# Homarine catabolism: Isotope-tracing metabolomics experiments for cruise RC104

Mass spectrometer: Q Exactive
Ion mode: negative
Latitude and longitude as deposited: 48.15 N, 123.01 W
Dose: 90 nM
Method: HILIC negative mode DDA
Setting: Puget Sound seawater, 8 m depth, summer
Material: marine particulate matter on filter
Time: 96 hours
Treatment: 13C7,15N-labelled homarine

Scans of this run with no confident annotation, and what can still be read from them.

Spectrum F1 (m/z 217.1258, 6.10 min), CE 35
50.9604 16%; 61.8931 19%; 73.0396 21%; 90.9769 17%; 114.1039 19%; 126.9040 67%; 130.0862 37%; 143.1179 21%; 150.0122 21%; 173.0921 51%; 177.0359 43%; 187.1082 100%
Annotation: By mass alone: 143.1179 C7H15N2O-.

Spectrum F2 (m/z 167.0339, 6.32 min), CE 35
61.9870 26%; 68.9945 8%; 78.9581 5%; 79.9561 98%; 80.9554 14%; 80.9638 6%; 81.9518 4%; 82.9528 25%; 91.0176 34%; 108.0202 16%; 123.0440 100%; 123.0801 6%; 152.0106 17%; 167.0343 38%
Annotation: Precursor loses CO2 to 123.0440. By mass alone: 123.0440 C7H7O2-. The spectrum may be mixed.

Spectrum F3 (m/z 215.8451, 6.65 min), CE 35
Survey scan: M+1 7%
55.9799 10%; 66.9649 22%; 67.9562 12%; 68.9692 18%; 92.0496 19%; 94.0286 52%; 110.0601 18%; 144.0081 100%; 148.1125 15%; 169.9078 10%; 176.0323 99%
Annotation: Unassigned.
